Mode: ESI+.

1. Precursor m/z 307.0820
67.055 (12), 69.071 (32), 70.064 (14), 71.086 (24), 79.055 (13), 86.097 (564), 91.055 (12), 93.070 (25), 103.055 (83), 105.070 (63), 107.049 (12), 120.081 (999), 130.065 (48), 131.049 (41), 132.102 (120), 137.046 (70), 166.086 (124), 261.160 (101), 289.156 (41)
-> Fragments with one fitting formula: 120.081 C8H10N+, 105.070 C8H9+, 103.055 C8H7+, 86.097 C5H12N+. Commonly read as 120.081 (phenylalanine immonium), 86.097 (leucine or isoleucine immonium), though other structures fit. tR 230 s.

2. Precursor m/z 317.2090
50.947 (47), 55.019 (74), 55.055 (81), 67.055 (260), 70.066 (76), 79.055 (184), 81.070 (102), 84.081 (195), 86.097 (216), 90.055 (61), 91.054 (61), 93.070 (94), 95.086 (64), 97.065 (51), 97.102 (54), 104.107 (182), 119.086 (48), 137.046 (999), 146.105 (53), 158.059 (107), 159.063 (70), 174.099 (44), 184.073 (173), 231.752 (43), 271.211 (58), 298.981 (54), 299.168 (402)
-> Fragments with one fitting formula: 104.107 C5H14NO+, 97.102 C7H13+, 95.086 C7H11+, 93.070 C7H9+, 91.054 C7H7+, 90.055 C3H8NO2+, 86.097 C5H12N+, 84.081 C5H10N+, 81.070 C6H9+, 79.055 C6H7+, 70.066 C4H8N+, 67.055 C5H7+, 55.055 C4H7+, 55.019 C3H3O+. Commonly read as 104.107 (choline), 84.081 (lysine or pipecolate immonium), though other structures fit. tR 229 s.

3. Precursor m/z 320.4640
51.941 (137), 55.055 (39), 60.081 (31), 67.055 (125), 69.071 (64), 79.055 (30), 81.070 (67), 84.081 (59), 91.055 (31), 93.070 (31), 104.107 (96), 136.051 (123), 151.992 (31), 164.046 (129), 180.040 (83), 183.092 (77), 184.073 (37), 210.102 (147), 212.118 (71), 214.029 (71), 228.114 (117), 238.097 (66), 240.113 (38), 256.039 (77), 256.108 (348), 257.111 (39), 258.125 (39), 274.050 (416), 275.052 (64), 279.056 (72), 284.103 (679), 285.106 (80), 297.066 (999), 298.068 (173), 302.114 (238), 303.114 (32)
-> Fragments with one fitting formula: 104.107 C5H14NO+, 84.081 C5H10N+, 81.070 C6H9+, 69.071 C5H9+, 67.055 C5H7+. tR 229 s.

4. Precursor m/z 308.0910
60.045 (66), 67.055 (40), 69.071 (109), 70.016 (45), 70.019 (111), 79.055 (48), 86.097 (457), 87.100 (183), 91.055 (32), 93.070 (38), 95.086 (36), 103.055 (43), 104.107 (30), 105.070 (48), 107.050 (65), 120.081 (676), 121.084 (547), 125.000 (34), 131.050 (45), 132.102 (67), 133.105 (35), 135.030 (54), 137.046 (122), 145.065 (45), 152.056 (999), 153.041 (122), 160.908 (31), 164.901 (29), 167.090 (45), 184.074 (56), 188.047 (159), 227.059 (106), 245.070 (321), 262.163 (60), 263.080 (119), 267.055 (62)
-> Candidate ion formulas, none certain: C10H18N3O6S+ 0.12. Fragments with one fitting formula: 120.081 C8H10N+, 86.097 C5H12N+, 69.071 C5H9+, 60.045 C2H6NO+. Commonly read as 120.081 (phenylalanine immonium), though other structures fit. tR 230 s.

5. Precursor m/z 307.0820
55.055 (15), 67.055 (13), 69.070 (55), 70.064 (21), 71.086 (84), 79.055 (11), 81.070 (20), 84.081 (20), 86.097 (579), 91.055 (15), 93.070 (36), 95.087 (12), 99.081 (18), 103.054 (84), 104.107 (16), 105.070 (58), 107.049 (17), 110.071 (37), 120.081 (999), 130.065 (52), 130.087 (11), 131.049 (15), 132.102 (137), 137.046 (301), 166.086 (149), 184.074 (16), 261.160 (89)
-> Fragments with one fitting formula: 120.081 C8H10N+, 105.070 C8H9+, 86.097 C5H12N+, 71.086 C5H11+, 69.070 C5H9+. Commonly read as 120.081 (phenylalanine immonium), though other structures fit. tR 228 s.

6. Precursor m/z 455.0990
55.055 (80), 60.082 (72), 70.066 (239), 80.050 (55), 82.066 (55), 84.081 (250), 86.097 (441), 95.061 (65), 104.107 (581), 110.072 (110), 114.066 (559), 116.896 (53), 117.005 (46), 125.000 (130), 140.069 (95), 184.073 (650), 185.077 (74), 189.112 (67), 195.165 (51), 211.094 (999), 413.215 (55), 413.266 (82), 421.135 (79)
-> Fragments with one fitting formula: 104.107 C5H14NO+, 95.061 C5H7N2+, 86.097 C5H12N+, 84.081 C5H10N+, 82.066 C5H8N+, 80.050 C5H6N+, 70.066 C4H8N+, 60.082 C3H10N+, 55.055 C4H7+. Commonly read as 104.107 (choline), 84.081 (lysine or pipecolate immonium), 70.066 (proline immonium), though other structures fit. tR 230 s.

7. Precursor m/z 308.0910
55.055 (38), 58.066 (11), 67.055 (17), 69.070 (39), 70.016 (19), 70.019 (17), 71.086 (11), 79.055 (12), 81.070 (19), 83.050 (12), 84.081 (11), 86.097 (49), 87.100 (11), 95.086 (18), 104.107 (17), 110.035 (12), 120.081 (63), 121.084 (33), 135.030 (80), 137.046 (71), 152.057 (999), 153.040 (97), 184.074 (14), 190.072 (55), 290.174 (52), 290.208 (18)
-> Candidate ion formulas, none certain: C10H18N3O6S+ 0.15. Fragments with one fitting formula: 120.081 C8H10N+. tR 227 s.

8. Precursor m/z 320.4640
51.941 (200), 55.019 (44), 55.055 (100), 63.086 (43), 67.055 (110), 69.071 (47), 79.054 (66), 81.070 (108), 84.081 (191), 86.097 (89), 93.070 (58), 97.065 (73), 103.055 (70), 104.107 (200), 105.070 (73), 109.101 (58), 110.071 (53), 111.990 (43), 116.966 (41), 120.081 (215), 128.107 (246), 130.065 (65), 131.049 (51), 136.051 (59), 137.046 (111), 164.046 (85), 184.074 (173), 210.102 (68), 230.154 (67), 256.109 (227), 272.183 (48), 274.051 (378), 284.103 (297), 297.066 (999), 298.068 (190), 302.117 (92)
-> Fragments with one fitting formula: 105.070 C8H9+, 104.107 C5H14NO+, 103.055 C8H7+, 93.070 C7H9+, 86.097 C5H12N+, 84.081 C5H10N+, 81.070 C6H9+, 79.054 C6H7+, 67.055 C5H7+, 55.055 C4H7+. Commonly read as 104.107 (choline), 84.081 (lysine or pipecolate immonium), though other structures fit. tR 228 s.

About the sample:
Organism: Papio
MS platform: Q Exactive
Preparation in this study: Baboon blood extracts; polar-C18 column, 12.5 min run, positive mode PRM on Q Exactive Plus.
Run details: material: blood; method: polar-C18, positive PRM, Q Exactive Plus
Title: Massive UTEP BB Pos PRM 04192019
